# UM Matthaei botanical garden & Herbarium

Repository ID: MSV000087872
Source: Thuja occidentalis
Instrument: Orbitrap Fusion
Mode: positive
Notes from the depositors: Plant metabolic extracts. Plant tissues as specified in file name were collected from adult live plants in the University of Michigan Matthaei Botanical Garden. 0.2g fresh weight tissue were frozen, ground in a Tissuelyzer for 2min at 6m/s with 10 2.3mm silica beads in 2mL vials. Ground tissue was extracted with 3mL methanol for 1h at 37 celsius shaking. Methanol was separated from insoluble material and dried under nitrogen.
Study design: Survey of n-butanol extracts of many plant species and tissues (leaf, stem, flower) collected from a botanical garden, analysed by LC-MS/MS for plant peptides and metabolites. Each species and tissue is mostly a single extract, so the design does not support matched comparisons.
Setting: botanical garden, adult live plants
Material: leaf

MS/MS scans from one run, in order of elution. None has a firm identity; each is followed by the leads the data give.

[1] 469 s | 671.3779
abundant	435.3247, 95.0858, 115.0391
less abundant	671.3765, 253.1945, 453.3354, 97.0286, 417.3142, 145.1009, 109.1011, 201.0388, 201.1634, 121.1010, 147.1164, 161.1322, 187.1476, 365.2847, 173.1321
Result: Candidate ion formulas, none certain: C38H55O10+ (score 0.58, explains 100%). The first would be C38H54O10 as [M+H]+. Assuming C38H55O10+: assigned ions: 453.3354 C30H45O3+, 435.3247 C30H43O2+, 417.3142 C30H41O+, 365.2847 C26H37O+, 253.1945 C19H25+, 201.1634 C15H21+, 201.0388 C8H9O6+, 187.1476 C14H19+, 173.1321 C13H17+, 161.1322 C12H17+, 147.1164 C11H15+, 145.1009 C11H13+, 121.1010 C9H13+, 115.0391 C5H7O3+, 109.1011 C8H13+, 97.0286 C5H5O2+, 95.0858 C7H11+.

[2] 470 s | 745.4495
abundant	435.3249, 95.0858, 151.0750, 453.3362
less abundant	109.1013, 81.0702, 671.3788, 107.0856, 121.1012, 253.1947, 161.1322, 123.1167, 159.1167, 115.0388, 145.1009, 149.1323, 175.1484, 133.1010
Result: Small ions: 161.1322 C12H17+, 159.1167 C12H15+, 149.1323 C11H17+, 145.1009 C11H13+, 133.1010 C10H13+, 123.1167 C9H15+, 121.1012 C9H13+, 115.0388 C5H7O3+, 109.1013 C8H13+, 107.0856 C8H11+, 95.0858 C7H11+, 81.0702 C6H9+. Candidate ion formulas, none certain: C42H65O11+ (score 0.13, explains 100%).

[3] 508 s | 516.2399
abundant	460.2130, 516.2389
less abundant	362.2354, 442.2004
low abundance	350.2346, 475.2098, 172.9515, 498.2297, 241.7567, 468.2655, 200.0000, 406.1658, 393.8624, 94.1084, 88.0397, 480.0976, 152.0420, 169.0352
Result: Candidate ion formulas, none certain: C26H39NNaO6S+ (score 0.17, explains 75%).
